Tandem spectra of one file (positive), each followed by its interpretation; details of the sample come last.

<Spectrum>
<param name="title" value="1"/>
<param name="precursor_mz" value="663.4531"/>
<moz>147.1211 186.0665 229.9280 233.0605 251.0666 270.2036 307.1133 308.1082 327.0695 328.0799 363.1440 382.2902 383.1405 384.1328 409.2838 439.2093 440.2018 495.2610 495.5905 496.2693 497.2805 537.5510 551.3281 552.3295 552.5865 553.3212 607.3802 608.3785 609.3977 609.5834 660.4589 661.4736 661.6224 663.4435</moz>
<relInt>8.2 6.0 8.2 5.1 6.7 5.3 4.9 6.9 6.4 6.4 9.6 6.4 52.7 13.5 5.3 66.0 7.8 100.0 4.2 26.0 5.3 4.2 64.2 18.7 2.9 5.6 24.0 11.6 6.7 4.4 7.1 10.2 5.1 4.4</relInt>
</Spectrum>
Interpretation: Ion C42H64O4P+, likely [M+H]+ of C42H63O4P; structure open. tR 7.1 min.
Chance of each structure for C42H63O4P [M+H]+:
22% Tris(2,4-di-tert-butylphenyl)phosphate, CC(C)(C)c1ccc(OP(=O)(Oc2ccc(C(C)(C)C)cc2C(C)(C)C)Oc2ccc(C(C)(C)C)cc2C(C)(C)C)c(C(C)(C)C)c1
78% not listed
Peak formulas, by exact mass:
551.3281 C34H48O4P+
497.2805 C30H42O4P+
495.2610 C30H40O4P+
409.2838 C24H42O3P+
383.1405 C22H24O4P+
307.1133 C23H15O+

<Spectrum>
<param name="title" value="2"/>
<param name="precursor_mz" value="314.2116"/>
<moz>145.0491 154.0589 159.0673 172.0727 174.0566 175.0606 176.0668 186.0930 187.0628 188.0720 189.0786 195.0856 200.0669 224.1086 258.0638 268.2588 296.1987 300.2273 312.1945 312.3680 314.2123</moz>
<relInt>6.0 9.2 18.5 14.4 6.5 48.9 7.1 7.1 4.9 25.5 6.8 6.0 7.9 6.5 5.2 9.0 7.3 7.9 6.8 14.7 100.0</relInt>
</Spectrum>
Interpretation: Ion C20H28NO2+, likely [M+H]+ of C20H27NO2; structure open. tR 6.8 min.

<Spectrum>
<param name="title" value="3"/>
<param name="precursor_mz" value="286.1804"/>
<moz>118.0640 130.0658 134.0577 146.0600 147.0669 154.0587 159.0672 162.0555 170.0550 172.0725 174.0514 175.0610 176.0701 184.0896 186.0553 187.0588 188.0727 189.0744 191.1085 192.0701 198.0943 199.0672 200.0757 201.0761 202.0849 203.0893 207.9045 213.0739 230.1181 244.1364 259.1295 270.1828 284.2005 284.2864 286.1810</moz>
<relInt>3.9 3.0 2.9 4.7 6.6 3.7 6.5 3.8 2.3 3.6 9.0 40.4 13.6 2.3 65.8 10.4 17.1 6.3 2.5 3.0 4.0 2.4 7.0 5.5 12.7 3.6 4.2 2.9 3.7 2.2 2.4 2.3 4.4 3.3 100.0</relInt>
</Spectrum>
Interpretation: Probably not a sample metabolite as such: calcium adduct ion, CaC15H29NNa+. tR 6.7 min.

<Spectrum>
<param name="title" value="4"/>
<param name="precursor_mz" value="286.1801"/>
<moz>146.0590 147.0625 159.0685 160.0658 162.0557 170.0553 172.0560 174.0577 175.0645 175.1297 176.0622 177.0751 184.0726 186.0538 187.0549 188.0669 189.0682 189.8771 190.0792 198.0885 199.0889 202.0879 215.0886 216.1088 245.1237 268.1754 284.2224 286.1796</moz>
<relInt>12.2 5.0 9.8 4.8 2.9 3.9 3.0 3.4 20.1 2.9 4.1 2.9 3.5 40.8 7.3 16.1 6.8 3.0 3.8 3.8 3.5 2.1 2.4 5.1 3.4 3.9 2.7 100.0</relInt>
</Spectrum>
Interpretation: Ion C18H24NO2+, likely [M+H]+ of C18H23NO2; structure open. tR 7.1 min.
Chance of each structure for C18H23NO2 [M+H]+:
31% 1-hydroxy-2-(non-1-en-1-yl)quinolin-4-one, CCCCCCCC=Cc1cc(=O)c2ccccc2n1O
14% 1-hydroxy-2-[(E)-non-2-enyl]quinolin-4-one, CCCCCCC=CCc1cc(=O)c2ccccc2n1O
6% 3-(3-cyclohexylpropyl)-4-hydroxy-1H-quinolin-2-one, O=c1[nH]c2ccccc2c(O)c1CCCC1CCCCC1
49% not listed
Peak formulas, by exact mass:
286.1796 C18H24NO2+ (precursor)
202.0879 C12H12NO2+ (C6H12 lost)
186.0538 C11H8NO2+
162.0557 C9H8NO2+
146.0590 C9H8NO+

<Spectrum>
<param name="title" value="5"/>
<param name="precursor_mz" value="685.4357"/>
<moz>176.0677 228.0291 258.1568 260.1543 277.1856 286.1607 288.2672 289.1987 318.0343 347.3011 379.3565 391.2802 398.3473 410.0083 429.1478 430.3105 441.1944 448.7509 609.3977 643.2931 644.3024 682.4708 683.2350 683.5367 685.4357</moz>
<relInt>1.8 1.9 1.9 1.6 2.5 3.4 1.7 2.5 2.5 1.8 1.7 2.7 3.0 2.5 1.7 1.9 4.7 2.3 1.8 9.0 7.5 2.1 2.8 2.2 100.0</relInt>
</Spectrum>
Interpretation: The ion is C42H63NaO4P+. Another ion of the same compound would help confirm this. tR 7.1 min.

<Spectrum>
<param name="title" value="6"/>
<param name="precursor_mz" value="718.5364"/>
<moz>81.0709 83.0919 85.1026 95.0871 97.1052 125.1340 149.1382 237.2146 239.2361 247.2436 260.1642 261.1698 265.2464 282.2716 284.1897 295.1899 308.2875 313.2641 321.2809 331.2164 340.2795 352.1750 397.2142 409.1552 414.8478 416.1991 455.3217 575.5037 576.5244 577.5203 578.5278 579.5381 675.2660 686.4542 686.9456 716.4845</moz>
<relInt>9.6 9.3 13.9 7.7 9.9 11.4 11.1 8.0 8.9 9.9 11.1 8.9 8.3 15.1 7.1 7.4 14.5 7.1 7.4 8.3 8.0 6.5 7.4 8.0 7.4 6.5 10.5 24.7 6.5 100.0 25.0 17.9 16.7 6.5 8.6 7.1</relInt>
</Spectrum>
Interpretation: Ion C39H77NO8P+, likely [M+H]+ of C39H76NO8P; structure open. tR 6.7 min.
Peak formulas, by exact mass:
579.5381 C37H71O4+
578.5278 C33H73NO4P+
577.5203 C37H69O4+
575.5037 C37H67O4+
321.2809 C21H37O2+
295.1899 C17H27O4+
261.1698 C13H25O5+
260.1642 C16H22NO2+
247.2436 C18H31+
239.2361 C16H31O+
125.1340 C9H17+
95.0871 C7H11+
85.1026 C6H13+
81.0709 C6H9+

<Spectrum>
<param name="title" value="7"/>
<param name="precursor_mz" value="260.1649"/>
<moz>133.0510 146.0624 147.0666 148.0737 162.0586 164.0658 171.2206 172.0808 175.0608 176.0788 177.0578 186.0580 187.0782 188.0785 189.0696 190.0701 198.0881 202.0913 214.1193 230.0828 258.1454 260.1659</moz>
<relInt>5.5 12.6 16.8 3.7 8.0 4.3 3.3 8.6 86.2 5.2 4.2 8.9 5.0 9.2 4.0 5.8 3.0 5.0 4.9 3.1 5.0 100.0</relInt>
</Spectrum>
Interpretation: [M+H]+ of C16H21NO2; a weak lead is 2-heptyl-3-hydroxy-4(1H)-Quinolone, CCCCCCCc1nc2ccccc2c(O)c1O or something close to it. tR 6.7 min.
Chance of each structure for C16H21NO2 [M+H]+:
43% 2-heptyl-3-hydroxy-4(1H)-Quinolone, CCCCCCCc1nc2ccccc2c(O)c1O
57% not listed

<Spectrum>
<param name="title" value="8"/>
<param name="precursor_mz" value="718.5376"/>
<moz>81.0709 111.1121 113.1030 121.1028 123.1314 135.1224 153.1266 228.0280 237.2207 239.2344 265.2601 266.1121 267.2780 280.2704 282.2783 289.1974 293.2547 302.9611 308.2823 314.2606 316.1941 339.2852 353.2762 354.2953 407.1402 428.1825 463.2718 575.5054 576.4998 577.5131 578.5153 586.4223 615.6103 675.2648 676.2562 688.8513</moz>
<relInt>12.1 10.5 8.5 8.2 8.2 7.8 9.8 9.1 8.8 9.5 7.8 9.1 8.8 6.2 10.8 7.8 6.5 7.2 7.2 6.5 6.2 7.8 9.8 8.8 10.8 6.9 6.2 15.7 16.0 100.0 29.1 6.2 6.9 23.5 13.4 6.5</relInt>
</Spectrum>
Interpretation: Ion C39H77NO8P+, likely [M+H]+ of C39H76NO8P; structure open. tR 6.7 min.
Peak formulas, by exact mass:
586.4223 C32H61NO6P+
576.4998 C36H66NO4+
575.5054 C37H67O4+
289.1974 C22H25+
282.2783 C18H36NO+
239.2344 C16H31O+
237.2207 C16H29O+
153.1266 C10H17O+
121.1028 C9H13+
81.0709 C6H9+

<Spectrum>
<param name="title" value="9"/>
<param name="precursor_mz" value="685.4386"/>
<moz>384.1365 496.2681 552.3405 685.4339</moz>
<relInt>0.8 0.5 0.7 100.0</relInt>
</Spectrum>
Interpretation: Ion C42H63NaO4P+, likely [M+Na]+ of C42H63O4P; structure open. Another ion of the same compound would help confirm this. tR 7.2 min.

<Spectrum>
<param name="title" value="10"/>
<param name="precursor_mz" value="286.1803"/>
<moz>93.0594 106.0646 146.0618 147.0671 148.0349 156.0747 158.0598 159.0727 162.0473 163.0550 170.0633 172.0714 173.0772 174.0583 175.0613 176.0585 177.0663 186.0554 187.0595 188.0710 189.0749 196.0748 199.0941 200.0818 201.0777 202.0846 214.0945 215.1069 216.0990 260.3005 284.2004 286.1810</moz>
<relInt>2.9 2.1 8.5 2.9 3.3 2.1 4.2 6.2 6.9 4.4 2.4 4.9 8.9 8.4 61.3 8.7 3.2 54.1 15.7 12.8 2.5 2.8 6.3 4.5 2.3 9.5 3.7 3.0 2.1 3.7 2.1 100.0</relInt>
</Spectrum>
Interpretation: Ion C18H24NO2+, likely [M+H]+ of C18H23NO2; structure open. This scan alone may not settle the call. tR 6.7 min.
Chance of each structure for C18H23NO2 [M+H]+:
14% 1-hydroxy-2-(non-1-en-1-yl)quinolin-4-one, CCCCCCCC=Cc1cc(=O)c2ccccc2n1O
6% CCCCCCCC=Cc1[nH]c2ccccc2c(=O)c1O (in silico)
80% not listed
Peak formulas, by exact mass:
286.1810 C18H24NO2+ (precursor)
215.1069 C14H15O2+ (C4H9N lost)
202.0846 C12H12NO2+ (C6H12 lost)
188.0710 C11H10NO2+ (C7H14 lost)
186.0554 C11H8NO2+
158.0598 C10H8NO+
146.0618 C9H8NO+

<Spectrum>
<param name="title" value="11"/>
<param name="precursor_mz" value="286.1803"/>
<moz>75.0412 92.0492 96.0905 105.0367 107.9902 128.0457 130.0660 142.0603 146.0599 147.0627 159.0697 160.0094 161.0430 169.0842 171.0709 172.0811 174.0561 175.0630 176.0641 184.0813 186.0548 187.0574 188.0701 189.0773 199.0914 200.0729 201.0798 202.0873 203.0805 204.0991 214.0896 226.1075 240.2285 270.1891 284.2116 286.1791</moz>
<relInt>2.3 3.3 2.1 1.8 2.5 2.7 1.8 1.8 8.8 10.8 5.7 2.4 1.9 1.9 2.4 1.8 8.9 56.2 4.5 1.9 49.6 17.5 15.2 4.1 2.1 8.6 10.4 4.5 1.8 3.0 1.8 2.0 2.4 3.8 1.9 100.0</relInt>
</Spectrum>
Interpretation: Probably not a sample metabolite as such: calcium adduct ion, CaC15H29NNa+. tR 6.9 min.

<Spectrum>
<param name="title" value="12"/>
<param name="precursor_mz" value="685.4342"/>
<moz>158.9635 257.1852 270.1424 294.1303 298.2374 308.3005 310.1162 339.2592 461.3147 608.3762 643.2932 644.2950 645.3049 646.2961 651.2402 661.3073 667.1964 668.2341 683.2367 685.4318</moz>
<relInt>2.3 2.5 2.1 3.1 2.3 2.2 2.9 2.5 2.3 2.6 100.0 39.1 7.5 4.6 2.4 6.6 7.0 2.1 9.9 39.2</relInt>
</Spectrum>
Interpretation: Ion formula probably C42H63NaO4P+. Another ion of the same compound would help confirm this. Some main peaks are unassigned, so the spectrum may be mixed. tR 7.0 min.

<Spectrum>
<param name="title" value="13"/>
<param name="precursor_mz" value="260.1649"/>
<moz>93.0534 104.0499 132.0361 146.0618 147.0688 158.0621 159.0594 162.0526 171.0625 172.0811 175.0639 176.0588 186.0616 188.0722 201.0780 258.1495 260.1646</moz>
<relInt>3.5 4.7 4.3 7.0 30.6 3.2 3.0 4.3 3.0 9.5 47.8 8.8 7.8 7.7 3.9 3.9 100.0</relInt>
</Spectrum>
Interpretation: [M+H]+ of C16H21NO2; best candidate, uncertain: 2-heptyl-3-hydroxy-4(1H)-Quinolone, CCCCCCCc1nc2ccccc2c(O)c1O. tR 7.1 min.
Chance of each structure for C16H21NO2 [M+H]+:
56% 2-heptyl-3-hydroxy-4(1H)-Quinolone, CCCCCCCc1nc2ccccc2c(O)c1O
44% not listed
Peak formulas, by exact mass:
260.1646 C16H22NO2+ (precursor)
188.0722 C11H10NO2+ (C5H12 lost)
146.0618 C9H8NO+
104.0499 C7H6N+

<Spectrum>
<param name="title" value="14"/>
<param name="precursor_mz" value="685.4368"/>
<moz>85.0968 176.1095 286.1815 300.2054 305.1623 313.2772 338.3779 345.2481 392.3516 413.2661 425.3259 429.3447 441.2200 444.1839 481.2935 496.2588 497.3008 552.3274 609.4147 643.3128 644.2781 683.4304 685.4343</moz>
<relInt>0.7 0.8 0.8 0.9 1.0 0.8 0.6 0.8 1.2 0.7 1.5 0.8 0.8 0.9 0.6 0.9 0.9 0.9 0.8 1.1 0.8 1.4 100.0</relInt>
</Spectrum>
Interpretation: The ion is C42H63NaO4P+. Another ion of the same compound would help confirm this. tR 7.1 min.

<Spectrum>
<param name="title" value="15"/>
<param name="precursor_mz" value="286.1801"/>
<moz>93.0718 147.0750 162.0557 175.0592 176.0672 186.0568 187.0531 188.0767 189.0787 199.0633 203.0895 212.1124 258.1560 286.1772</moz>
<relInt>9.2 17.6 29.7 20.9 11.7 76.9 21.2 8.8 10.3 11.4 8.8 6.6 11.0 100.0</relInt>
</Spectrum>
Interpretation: The ion is C18H24NO2+. This scan alone may not settle the call. tR 6.9 min.

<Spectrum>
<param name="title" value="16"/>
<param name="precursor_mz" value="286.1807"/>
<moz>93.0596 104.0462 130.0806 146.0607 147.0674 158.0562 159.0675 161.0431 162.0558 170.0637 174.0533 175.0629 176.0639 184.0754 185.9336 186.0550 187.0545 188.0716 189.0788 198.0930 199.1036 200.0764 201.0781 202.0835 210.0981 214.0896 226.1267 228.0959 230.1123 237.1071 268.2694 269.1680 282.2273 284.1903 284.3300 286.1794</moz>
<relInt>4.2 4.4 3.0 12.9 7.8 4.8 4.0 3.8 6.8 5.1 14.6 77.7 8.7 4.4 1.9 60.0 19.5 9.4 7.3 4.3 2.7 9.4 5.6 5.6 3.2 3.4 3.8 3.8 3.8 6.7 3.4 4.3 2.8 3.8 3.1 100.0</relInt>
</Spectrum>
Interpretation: Ion C18H24NO2+, likely [M+H]+ of C18H23NO2; structure open. tR 6.9 min.
Chance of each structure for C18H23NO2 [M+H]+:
20% 1-hydroxy-2-(non-1-en-1-yl)quinolin-4-one, CCCCCCCC=Cc1cc(=O)c2ccccc2n1O
5% 1-hydroxy-2-[(E)-non-2-enyl]quinolin-4-one, CCCCCCC=CCc1cc(=O)c2ccccc2n1O
75% not listed
Peak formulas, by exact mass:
286.1794 C18H24NO2+ (precursor)
198.0930 C13H12NO+ (C5H12O lost)
188.0716 C11H10NO2+ (C7H14 lost)
186.0550 C11H8NO2+
184.0754 C12H10NO+
174.0533 C10H8NO2+
162.0558 C9H8NO2+
146.0607 C9H8NO+

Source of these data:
Species: Pseudomonas aeruginosa
MS platform: microTOF LC
Preparation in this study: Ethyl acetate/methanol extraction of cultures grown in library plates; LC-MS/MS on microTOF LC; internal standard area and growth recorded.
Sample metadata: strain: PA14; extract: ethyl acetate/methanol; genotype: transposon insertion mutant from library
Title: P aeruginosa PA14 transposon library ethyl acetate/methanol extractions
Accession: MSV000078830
